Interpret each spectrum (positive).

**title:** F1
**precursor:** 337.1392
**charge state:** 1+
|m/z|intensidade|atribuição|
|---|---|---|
|247.144|32|C14H19N2O2+ (C2H2O4 lost)|
|261.123|30|C14H17N2O3+ (C2H4O3 lost)|
|273.110|25||
|275.140|43|C15H19N2O3+ (CH2O3 lost)|
|277.119|23|C14H17N2O4+ (C2H4O2 lost)|
|291.087|25|C15H15O6+ (CH6N2 lost)|
|291.138|31||
|293.150|24|C15H21N2O4+ (CO2 lost)|
|301.122|33||
|305.113|92|C15H17N2O5+ (CH4O lost)|
|319.094|28||
|319.131|132||
|320.113|24|C16H18NO6+ (NH3 lost)|
|337.140|999|C16H21N2O6+ precursor|
//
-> The ion is C16H21N2O6+. A better scan would help confirm this. (p = 0.97). Retention 483 s.

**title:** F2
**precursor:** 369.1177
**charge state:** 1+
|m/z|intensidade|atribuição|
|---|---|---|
|215.107|465|C14H15O2+|
|217.086|442|C13H13O3+|
|231.102|480|C14H15O3+|
|243.102|429|C15H15O3+|
|259.096|636|C15H15O4+|
|277.107|487|C15H17O5+ (C2H4O4 lost)|
|287.090|748||
|305.100|999||
|323.109|588||
|333.094|732||
|351.108|828|C17H19O8+ (H2O lost)|
|351.118|661||
|351.158|527||
|369.113|497||
//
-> The ion is C17H21O9+. (p = 0.91). Retention 483 s.

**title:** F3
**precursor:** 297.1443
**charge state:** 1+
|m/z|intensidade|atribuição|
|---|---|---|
|103.039|148|C4H7O3+|
|161.096|105|C11H13O+|
|189.091|103|C12H13O2+|
|191.071|105|C11H11O3+|
|205.086|160|C12H13O3+ (C2H8N2O2 lost)|
|233.081|176|C13H13O4+ (CH8N2O lost)|
|233.117|102||
|251.091|209|C13H15O5+ (CH6N2 lost)|
|252.123|103|C13H18NO4+ (CH3NO lost)|
|279.083|195||
|279.101|114||
|279.135|251||
|280.118|190|C14H18NO5+ (NH3 lost)|
|297.144|999|C14H21N2O5+ precursor|
//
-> Ion formula probably C14H21N2O5+. (p = 0.72). Retention 483 s.

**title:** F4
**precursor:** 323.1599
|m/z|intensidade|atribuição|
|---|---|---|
|189.091|54|C12H13O2+|
|231.102|60|C14H15O3+ (C2H8N2O2 lost)|
|259.095|68||
|261.124|60|C14H17N2O3+ (C2H6O2 lost)|
|263.104|52|C13H15N2O4+ (C3H8O lost)|
|273.087|59||
|277.106|50||
|277.121|123||
|291.098|91||
|291.134|50|C15H19N2O4+ (CH4O lost)|
|305.115|309||
|305.150|185|C16H21N2O4+ (H2O lost)|
|306.097|78||
|323.159|999|C16H23N2O5+ precursor|
//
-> Ion formula probably C16H23N2O5+. The call may need more than this one scan. (p = 0.73). Retention 483 s.

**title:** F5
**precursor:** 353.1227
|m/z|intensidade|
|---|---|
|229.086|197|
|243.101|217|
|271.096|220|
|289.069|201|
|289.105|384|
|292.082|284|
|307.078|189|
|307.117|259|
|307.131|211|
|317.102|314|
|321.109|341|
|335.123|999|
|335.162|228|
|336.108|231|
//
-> Ion formula probably C17H21O8+. Retention 484 s.

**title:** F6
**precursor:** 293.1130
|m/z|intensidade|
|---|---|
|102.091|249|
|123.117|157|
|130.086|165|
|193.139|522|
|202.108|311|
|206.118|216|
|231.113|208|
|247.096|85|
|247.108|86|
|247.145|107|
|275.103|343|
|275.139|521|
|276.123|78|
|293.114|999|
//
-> Ion formula probably C14H17N2O5+. Retention 484 s.

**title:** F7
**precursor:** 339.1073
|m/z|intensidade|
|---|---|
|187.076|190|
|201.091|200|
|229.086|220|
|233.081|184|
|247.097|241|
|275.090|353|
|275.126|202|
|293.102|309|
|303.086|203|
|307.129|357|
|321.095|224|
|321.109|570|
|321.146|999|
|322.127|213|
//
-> Ion formula probably C16H19O8+. A better scan would help confirm this. Retention 484 s.

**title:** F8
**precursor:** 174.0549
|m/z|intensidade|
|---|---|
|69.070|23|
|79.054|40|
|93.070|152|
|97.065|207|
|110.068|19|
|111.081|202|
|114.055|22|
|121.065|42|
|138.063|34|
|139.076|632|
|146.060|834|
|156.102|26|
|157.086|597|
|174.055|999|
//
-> [M+H]+ of C10H7NO2; a weak lead is 2-quinolinecarboxylic acid, O=C(O)c1ccc2ccccc2n1 or something close to it. Retention 485 s.

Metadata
Source given for the study: environmental samples
Extract: PPL solid-phase extraction
Material: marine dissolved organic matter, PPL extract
Method: laboratory 24
Project: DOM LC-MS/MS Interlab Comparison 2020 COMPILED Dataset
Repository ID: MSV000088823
